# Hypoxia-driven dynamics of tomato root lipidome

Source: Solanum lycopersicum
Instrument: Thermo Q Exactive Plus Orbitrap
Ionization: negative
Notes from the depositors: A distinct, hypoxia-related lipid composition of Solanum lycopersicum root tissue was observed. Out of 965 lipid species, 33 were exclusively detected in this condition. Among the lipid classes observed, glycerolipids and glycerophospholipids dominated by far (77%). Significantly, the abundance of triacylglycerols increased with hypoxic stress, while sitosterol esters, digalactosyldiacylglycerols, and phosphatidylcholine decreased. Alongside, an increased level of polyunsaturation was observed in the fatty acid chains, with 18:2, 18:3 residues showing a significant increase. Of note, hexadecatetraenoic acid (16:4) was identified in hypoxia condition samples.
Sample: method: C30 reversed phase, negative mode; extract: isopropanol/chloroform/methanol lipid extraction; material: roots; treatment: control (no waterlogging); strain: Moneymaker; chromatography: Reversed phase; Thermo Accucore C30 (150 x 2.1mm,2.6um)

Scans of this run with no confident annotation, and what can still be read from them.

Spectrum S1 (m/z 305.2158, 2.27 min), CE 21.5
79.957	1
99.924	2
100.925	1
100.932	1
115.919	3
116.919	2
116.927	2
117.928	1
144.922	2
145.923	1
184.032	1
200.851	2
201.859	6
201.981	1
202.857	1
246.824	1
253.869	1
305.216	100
Best ion formula, uncertain: C16H33O3S-.

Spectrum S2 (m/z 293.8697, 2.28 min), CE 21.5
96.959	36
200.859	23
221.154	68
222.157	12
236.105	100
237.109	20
Likely inorganic or metal-containing ion. A better scan would help confirm this. (p = 0.78) The spectrum may be mixed.

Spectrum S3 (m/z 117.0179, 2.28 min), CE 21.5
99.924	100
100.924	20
Likely inorganic or metal-containing ion. A better scan would help confirm this. (p = 0.78) The spectrum may be mixed.

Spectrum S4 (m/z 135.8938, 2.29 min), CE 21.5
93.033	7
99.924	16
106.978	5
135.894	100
Likely inorganic or metal-containing ion. A better scan would help confirm this. (p = 0.78)

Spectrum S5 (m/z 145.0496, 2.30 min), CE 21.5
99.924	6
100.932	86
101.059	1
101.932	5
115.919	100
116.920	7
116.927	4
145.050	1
Likely inorganic or metal-containing ion. (p = 0.80) The spectrum may be mixed.

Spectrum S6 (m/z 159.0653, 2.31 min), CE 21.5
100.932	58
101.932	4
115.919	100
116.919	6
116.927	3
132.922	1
Likely inorganic or metal-containing ion. (p = 0.80) The spectrum may be mixed.

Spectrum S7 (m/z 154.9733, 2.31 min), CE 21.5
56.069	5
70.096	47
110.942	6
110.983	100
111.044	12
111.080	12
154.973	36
Likely inorganic or metal-containing ion. (p = 0.80)

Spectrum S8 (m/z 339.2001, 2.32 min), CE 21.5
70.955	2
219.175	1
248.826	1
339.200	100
Best ion formula, uncertain: C19H31O3S-. A better scan would help confirm this.

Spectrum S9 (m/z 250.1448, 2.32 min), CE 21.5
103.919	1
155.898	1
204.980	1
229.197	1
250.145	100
Likely inorganic or metal-containing ion. A better scan would help confirm this. (p = 0.78)

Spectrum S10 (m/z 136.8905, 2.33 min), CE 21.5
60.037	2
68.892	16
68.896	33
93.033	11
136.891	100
Likely inorganic or metal-containing ion. (p = 0.80)

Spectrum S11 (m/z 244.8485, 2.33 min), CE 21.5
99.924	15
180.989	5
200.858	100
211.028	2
Likely inorganic or metal-containing ion. A better scan would help confirm this. (p = 0.78)

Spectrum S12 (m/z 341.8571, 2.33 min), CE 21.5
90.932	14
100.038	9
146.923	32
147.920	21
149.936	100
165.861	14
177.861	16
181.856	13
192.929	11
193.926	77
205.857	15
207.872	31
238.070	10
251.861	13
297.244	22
Likely inorganic or metal-containing ion. (p = 0.80)

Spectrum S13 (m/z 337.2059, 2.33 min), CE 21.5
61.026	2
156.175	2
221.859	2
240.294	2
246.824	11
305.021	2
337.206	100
Best ion formula, uncertain: C16H33O5S-. This ion alone may not settle the call.

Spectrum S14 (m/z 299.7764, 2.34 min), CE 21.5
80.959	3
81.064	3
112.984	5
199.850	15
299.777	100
Likely inorganic or metal-containing ion. (p = 0.65)

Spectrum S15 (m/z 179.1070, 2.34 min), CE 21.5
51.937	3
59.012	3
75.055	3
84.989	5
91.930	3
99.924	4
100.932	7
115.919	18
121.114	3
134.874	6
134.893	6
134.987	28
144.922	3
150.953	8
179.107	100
Likely inorganic or metal-containing ion. (p = 0.80)
